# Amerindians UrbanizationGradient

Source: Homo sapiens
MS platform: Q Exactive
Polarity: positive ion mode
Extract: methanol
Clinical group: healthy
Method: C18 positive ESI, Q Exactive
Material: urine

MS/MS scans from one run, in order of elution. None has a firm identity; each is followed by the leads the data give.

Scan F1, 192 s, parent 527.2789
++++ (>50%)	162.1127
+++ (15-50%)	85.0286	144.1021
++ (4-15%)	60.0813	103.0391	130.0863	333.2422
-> Candidate ion formulas, none certain: C26H43N2O7S+, score 0.51. If C26H43N2O7S+: peaks explained: 333.2422 C21H33O3+, 162.1127 C7H16NO3+, 144.1021 C7H14NO2+, 130.0863 C6H12NO2+, 103.0391 C4H7O3+, 85.0286 C4H5O2+, 60.0813 C3H10N+.

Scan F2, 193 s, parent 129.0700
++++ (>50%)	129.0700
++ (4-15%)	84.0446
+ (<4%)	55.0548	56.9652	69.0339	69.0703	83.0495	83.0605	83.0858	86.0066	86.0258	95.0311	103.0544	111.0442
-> Ion formula probably C10H9+.

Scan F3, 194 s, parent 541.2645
++++ (>50%)	329.2111 [C21H29O3+]	347.2222 [C21H31O4+]
+++ (15-50%)	149.1327 [C11H17+]	299.2002 [C20H27O2+]	311.2000 [C21H27O2+]
++ (4-15%)	85.0286 [C4H5O2+]	95.0856 [C7H11+]	135.1169 [C10H15+]	141.0183 [C6H5O4+]	147.1170 [C11H15+]	175.1118 [C12H15O+]	225.1640 [C17H21+]	227.1436 [C16H19O+]	243.1745 [C17H23O+]	251.1796 [C19H23+]	253.1947 [C19H25+]	265.1948 [C20H25+]	269.1899 [C19H25O+]	271.2054 [C19H27O+]	281.1898 [C20H25O+]	283.2055 [C20H27O+]	287.2003 [C19H27O2+]	293.1897 [C21H25O+]	317.2113 [C20H29O3+]	330.2143	348.2255	365.2328 [C21H33O5+]
-> [M+H]+ of C27H40O11; a weak lead is CC12CCC(OC3OC(C(=O)O)C(O)C(O)C3O)CC1CCC1C2C(=O)CC2(C)C1CCC2(O)C(=O)CO or something close to it. Class: Steroids and steroid derivatives. Estimated probability 0.52.
Candidates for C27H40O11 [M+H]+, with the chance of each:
CC12CCC(OC3OC(C(=O)O)C(O)C(O)C3O)CC1CCC1C2C(=O)CC2(C)C1CCC2(O)C(=O)CO (0.33)
CC12CCC(O)CC1CCC1C2C(=O)CC2(C)C1CCC2(O)C(=O)COC1OC(C(=O)O)C(O)C(O)C1O (0.23)
other (0.44)

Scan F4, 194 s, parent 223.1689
++++ (>50%)	149.0236	181.0862
+++ (15-50%)	67.0547 [C5H7+]	79.0545 [C6H7+]	81.0701 [C6H9+]	83.0858 [C6H11+]	93.0701 [C7H9+]	95.0857 [C7H11+]	107.0856 [C8H11+]	109.1013 [C8H13+]	121.0649 [C8H9O+]	121.1013 [C9H13+]	135.0806 [C9H11O+ (C5H12O lost)]	135.1170 [C10H15+ (C4H8O2 lost)]	149.0964 [C10H13O+ (C4H10O lost)]	163.0755	163.1484 [C12H19+ (C2H4O2 lost)]	205.1589 [C14H21O+ (H2O lost)]	223.1686 [C14H23O2+ precursor]
++ (4-15%)	55.0548 [C4H7+]	69.0703 [C5H9+]	125.0599 [C7H9O2+ (C7H14 lost)]	131.0856	139.1119 [C9H15O+ (C5H8O lost)]	145.1012 [C11H13+ (C3H10O2 lost)]	149.1328 [C11H17+ (C3H6O2 lost)]	159.1169 [C12H15+ (C2H8O2 lost)]	195.1380 [C12H19O2+ (C2H4 lost)]
-> Ion formula C14H23O2+; adduct and structure open. Estimated probability 0.97.

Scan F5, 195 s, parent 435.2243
++++ (>50%)	85.0287 [C4H5O2+]	181.0862 [C10H13O3+]	223.0969 [C12H15O4+]	223.1695 [C14H23O2+]
+++ (15-50%)	81.0701 [C6H9+]	85.1012 [C6H13+]	93.0701 [C7H9+]	95.0858 [C7H11+]	99.0803 [C6H11O+]	107.0856 [C8H11+]	109.1015 [C8H13+]	113.0963 [C7H13O+]	121.1011 [C9H13+]	139.1120 [C9H15O+]	163.1480 [C12H19+]	177.1637 [C13H21+]	180.1023	182.0897	187.1487 [C14H19+]	205.1589 [C14H21O+]	224.1000	259.1306
++ (4-15%)	67.0547 [C5H7+]	71.0860 [C5H11+]	141.0184 [C6H5O4+]	149.1325 [C11H17+]	241.1077 [C12H17O5+]	241.1801 [C14H25O3+]
-> Ion formula probably C20H35O10+. Estimated probability 0.84.

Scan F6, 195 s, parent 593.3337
++++ (>50%)	344.1734 [C19H24N2O4+•]
+++ (15-50%)	343.1657 [C19H23N2O4+]	593.3341 [C33H45N4O6+ precursor]
++ (4-15%)	285.1593 [C17H21N2O2+]	345.1768	468.2497 [C26H34N3O5+]	469.2567
-> Ion C33H45N4O6+, likely [M+H]+ of C33H44N4O6; structure open. Class: Tetrapyrroles and derivatives. Estimated probability 0.74.
Candidates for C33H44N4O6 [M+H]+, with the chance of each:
CCC1=C(C)C(Cc2[nH]c(C=C3N=C(CC4NC(=O)C(C)C4CC)C(C)=C3CCC(=O)O)c(CCC(=O)O)c2C)NC1=O (in silico) (0.16)
other (0.84)

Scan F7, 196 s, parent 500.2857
++++ (>50%)	253.1953 [C19H25+]	271.2056 [C19H27O+]
+++ (15-50%)	141.0184 [C6H5O4+]	289.2159 [C19H29O2+]
++ (4-15%)	97.0650 [C6H9O+]	131.0856 [C10H11+]	145.1014 [C11H13+]	159.1171 [C12H15+]	161.1327 [C12H17+]	171.1171 [C13H15+]	175.1482 [C13H19+]	197.1328 [C15H17+]	211.1483 [C16H19+]	213.1640 [C16H21+]	254.1987	272.2090	307.2266 [C19H31O3+]	429.2279 [C25H33O6+ (H9NO3 lost)]	447.2384 [C25H35O7+ (2 H2O + NH3 lost)]	465.2485 [C25H37O8+ (H2O + NH3 lost)]
-> [M+NH4]+ of C25H38O9; a weak lead is 11-beta-hydroxyandrosterone-3-glucuronide, CC12CC(O)C3C(CCC4CC(OC5OC(C(=O)O)C(O)C(O)C5O)CCC43C)C1CCC2=O or something close to it. Class: Steroids and steroid derivatives. Estimated probability 0.51.
Candidates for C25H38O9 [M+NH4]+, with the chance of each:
11-beta-hydroxyandrosterone-3-glucuronide, CC12CC(O)C3C(CCC4CC(OC5OC(C(=O)O)C(O)C(O)C5O)CCC43C)C1CCC2=O (0.41)
CC12CCC3C(CCC4CC(OC5OC(C(=O)O)C(O)C(O)C5O)CC(O)C43C)C1CCC2=O (0.07)
other (0.52)

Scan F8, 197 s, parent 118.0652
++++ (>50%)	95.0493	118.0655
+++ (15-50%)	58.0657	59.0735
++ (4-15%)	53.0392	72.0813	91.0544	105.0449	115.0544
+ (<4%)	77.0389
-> Ion formula C8H8N+; adduct and structure open.

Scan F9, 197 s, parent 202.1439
++++ (>50%)	114.1279 [C7H16N+ (C3H4O3 lost)]
+++ (15-50%)	160.1335 [C8H18NO2+ (C2H2O lost)]
++ (4-15%)	156.1386 [C9H18NO+ (CH2O2 lost)]
-> Likely N-Acetylaminooctanoic acid, CCCCCCC(NC(C)=O)C(=O)O (C10H19NO3, [M+H]+). Class: Carboxylic acids and derivatives. Estimated probability 0.73.
Candidates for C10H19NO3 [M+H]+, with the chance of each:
N-Acetylaminooctanoic acid, CCCCCCC(NC(C)=O)C(=O)O (0.73)
other (0.27)

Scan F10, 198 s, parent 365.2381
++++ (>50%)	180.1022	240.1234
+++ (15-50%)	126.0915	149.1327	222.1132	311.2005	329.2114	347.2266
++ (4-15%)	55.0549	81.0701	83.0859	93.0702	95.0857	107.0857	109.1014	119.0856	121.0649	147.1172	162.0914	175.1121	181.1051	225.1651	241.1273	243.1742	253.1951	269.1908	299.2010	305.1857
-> Losses from the precursor: H2O to 347.2266. Small ions: 149.1327 C11H17+, 147.1172 C11H15+, 126.0915 C7H12NO+, 109.1014 C8H13+, 107.0857 C8H11+, 95.0857 C7H11+, 93.0702 C7H9+, 83.0859 C6H11+, 81.0701 C6H9+, 55.0549 C4H7+.

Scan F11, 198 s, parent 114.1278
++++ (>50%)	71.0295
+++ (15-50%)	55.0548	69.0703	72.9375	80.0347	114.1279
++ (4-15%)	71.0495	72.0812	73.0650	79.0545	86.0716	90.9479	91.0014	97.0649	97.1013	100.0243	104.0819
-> Ion formula C7H16N+; adduct and structure open.

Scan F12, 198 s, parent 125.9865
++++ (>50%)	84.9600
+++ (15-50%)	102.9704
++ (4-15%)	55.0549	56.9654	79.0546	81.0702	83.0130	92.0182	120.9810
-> Reads as calcium adduct ion (CaC3H4NO2+). Estimated probability 0.65.

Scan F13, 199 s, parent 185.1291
++++ (>50%)	126.0915 [C7H12NO+ (C2H5NO lost)]
+++ (15-50%)	84.9599	114.1279 [C7H16N+ (C2HNO2 lost)]	125.1075 [C7H13N2+ (C2H4O2 lost)]	185.1289 [C9H17N2O2+ precursor]
++ (4-15%)	83.0858 [C6H11+]	98.0602 [C5H8NO+ (C4H9NO lost)]	100.0758 [C5H10NO+ (C4H7NO lost)]	102.9704	143.1181 [C7H15N2O+ (C2H2O lost)]	143.9971	162.0078
-> Ion C9H17N2O2+, likely [M+H]+ of C9H16N2O2; structure open. Estimated probability 0.80.
Candidates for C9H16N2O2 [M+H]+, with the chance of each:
N-[3-(2-oxopyrrolidin-1-yl)propyl]acetamide, CC(=O)NCCCN1CCCC1=O (0.20)
other (0.80)

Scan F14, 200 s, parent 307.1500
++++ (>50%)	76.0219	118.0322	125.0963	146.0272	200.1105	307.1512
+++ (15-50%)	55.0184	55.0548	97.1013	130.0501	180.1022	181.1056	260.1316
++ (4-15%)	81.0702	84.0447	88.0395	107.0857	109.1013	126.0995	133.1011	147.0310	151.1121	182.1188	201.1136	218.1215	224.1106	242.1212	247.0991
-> Small ions: 151.1121 C10H15O+, 133.1011 C10H13+, 130.0501 C5H8NO3+, 125.0963 C8H13O+, 109.1013 C8H13+, 107.0857 C8H11+, 97.1013 C7H13+, 88.0395 C3H6NO2+, 84.0447 C4H6NO+, 81.0702 C6H9+, 55.0548 C4H7+, 55.0184 C3H3O+.

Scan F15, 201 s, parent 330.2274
++++ (>50%)	130.0501	135.1170 [C10H15+]	144.0658
+++ (15-50%)	84.0446	93.0701 [C7H9+]	107.0857 [C8H11+]	136.0430	178.0535	249.1486 [C15H21O3+ (C2H11NO2 lost)]	267.1595 [C15H23O4+ (C2H9NO lost)]	330.2267 [C17H32NO5+ precursor]
++ (4-15%)	57.0705 [C4H9+]	67.0548 [C5H7+]	79.0546 [C6H7+]	81.0702 [C6H9+]	85.0287 [C4H5O2+]	91.0545 [C7H7+]	95.0857 [C7H11+]	105.0702 [C8H9+]	109.1013 [C8H13+]	119.0857 [C9H11+]	121.1014 [C9H13+]	131.0858 [C10H11+]	133.1014 [C10H13+]	145.1015 [C11H13+]	217.1229 [C14H17O2+]	249.1852 [C16H25O2+ (CH7NO3 lost)]	307.0854
-> Ion formula probably C17H32NO5+. Estimated probability 0.86.
